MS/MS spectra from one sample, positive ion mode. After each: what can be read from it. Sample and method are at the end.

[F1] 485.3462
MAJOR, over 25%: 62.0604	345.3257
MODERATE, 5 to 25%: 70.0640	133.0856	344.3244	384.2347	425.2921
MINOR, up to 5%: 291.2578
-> Mass differences fit C2H8NO4P to 344.3244. By mass alone: 70.0640 C4H8N+, 62.0604 C2H8NO+. It comes off at 3.7 min.

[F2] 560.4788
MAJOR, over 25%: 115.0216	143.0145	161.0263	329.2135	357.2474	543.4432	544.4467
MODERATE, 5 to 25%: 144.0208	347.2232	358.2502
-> The ion is C32H66NO4S+. It comes off at 6.8 min.

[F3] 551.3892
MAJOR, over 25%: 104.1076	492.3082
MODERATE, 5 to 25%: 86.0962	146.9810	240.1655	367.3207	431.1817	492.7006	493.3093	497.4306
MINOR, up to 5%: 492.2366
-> By mass alone: 104.1076 C5H14NO+, 86.0962 C5H12N+. Often a marker: 104.1076 (choline); isomers are possible. It comes off at 3.6 min.

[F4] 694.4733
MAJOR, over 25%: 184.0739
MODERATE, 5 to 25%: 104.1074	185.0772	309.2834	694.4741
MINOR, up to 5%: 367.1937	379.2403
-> Ion formula probably C35H69NO10P+. Confidence 0.54. It comes off at 4.1 min.
Structure candidates for C35H69NO10P [M]+, most likely first: 22% CCCCCCCCCCCC(=O)OC1C(COP(=O)(O)OCC[N+](C)(C)C)OC(OC)C1OC(=O)CCCCCCCCCCC | 78% not listed

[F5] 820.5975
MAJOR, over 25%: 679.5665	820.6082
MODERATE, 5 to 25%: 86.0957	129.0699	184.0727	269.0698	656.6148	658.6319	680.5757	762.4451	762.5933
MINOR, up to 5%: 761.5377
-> By mass alone: 129.0699 C10H9+, 86.0957 C5H12N+. It comes off at 6.8 min.

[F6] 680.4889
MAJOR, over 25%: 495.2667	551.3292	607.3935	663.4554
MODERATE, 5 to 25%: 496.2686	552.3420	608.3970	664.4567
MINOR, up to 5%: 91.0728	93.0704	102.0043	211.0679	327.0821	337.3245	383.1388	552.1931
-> Mass differences fit NH3 to 663.4554. Peaks explained: 663.4554 C42H64O4P+, 607.3935 C38H56O4P+, 551.3292 C34H48O4P+. [M+NH4]+ of C42H63O4P, probably Tris(2,4-di-tert-butylphenyl)phosphate, CC(C)(C)c1ccc(OP(=O)(Oc2ccc(C(C)(C)C)cc2C(C)(C)C)Oc2ccc(C(C)(C)C)cc2C(C)(C)C)c(C(C)(C)C)c1. Likely class: Organic phosphoric acids and derivatives. Confidence 0.78. It comes off at 6.5 min.
Structure candidates for C42H63O4P [M+NH4]+, most likely first: 78% Tris(2,4-di-tert-butylphenyl)phosphate, CC(C)(C)c1ccc(OP(=O)(Oc2ccc(C(C)(C)C)cc2C(C)(C)C)Oc2ccc(C(C)(C)C)cc2C(C)(C)C)c(C(C)(C)C)c1 | 22% not listed

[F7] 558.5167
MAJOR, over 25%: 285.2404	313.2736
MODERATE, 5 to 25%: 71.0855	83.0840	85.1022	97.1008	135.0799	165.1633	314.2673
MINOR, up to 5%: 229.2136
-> C33H68NO5+; most likely C33H64O5 as [M+NH4]+. No structure assigned. Likely class: Glycerolipids. Confidence 0.74. It comes off at 6.7 min.

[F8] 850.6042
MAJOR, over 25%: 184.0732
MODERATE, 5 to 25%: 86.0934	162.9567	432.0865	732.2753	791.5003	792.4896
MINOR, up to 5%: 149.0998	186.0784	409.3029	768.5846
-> Fragments: 768.5846 C44H83NO7P+, 184.0732 C5H15NO4P+. A weak lead: PC 40:6;O, C48H84NO9P, [M+H]+. Confidence 0.63. It comes off at 6.6 min.

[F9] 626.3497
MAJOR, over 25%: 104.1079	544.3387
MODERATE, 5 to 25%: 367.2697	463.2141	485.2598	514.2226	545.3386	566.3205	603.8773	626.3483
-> By mass alone: 104.1079 C5H14NO+. Often a marker: 104.1079 (choline); isomers are possible. Candidate ion formulas, none certain: C32H53NO9P+ (score 0.16, explains 94%). It comes off at 3.7 min.

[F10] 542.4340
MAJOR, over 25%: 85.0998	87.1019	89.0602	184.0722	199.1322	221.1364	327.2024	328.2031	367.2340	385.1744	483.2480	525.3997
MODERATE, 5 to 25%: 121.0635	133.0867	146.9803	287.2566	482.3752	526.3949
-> By mass alone: 133.0867 C6H13O3+, 89.0602 C4H9O2+. Often a marker: 133.0867 (polyethylene glycol unit), 89.0602 (polyethylene glycol unit); isomers are possible. It comes off at 3.3 min.

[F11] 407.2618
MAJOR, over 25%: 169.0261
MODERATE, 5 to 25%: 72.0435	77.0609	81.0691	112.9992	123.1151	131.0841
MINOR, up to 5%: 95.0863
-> C20H40O6P+; most likely C20H39O6P as [M+H]+. No structure assigned. Confidence 0.77. It comes off at 3.3 min.
Structure candidates, most likely first: 16% CCCCCCCCCCCCCCCC(=O)OCC1COP(=O)(OC)O1 as [M+H]+ (in silico) | 9% CCCCCCCCCCCCCCCC(=O)OCC(O)COP(=O)(O)OC as [M+H-H2O]+ | 75% not listed

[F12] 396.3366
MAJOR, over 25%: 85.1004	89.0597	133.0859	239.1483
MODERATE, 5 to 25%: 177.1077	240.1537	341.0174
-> [M+NH4]+ of C20H42O6; a weak lead is 2-[2-[2-[2-(2-decoxyethoxy)ethoxy]ethoxy]ethoxy]ethanol, CCCCCCCCCCOCCOCCOCCOCCOCCO or something close to it. Likely class: Organooxygen compounds. Confidence 0.55. It comes off at 6.7 min.
Structure candidates for C20H42O6 [M+NH4]+, most likely first: 55% 2-[2-[2-[2-(2-decoxyethoxy)ethoxy]ethoxy]ethoxy]ethanol, CCCCCCCCCCOCCOCCOCCOCCOCCO | 6% CCCCC(C)CCCCOCCOCCOCCOCCOCCO | 4% CCCCCC(CCC)COCCOCCOCCOCCOCCO | 35% not listed

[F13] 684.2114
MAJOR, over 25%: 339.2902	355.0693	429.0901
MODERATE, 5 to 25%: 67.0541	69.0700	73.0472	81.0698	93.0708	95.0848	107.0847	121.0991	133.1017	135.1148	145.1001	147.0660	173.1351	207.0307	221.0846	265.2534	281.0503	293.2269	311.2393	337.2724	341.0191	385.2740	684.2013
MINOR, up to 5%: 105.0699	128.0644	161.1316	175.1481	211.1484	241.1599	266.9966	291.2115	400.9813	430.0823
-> By mass alone: 95.0848 C7H11+, 93.0708 C7H9+, 81.0698 C6H9+, 69.0700 C5H9+, 67.0541 C5H7+. It comes off at 6.6 min.

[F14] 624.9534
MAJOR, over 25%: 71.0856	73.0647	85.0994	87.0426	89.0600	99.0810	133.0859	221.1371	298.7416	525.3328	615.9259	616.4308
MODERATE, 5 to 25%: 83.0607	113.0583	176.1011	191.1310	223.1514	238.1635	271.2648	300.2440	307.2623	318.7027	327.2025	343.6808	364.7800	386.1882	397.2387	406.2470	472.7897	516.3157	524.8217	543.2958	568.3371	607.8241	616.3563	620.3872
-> By mass alone: 99.0810 C6H11O+, 89.0600 C4H9O2+, 83.0607 C4H7N2+, 71.0856 C5H11+. Often a marker: 89.0600 (polyethylene glycol unit); isomers are possible. It comes off at 3.2 min.

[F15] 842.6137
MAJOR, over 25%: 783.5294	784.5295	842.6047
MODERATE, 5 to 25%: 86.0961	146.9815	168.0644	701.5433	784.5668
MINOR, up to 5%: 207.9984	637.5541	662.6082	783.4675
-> Mass differences fit C3H9N to 783.5294. By mass alone: 86.0961 C5H12N+. It comes off at 6.6 min.

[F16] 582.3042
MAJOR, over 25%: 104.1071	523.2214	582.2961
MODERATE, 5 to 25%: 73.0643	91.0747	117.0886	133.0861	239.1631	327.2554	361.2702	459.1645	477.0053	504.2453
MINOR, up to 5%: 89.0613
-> By mass alone: 104.1071 C5H14NO+, 91.0747 C4H11O2+. Often a marker: 104.1071 (choline); isomers are possible. It comes off at 3.3 min.

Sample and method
Instrument: 6560 Q-TOF LC/MS
Study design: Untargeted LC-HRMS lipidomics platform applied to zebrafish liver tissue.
Run type: pooled QC
Study: Lipidomics of zebrafish liver tissues
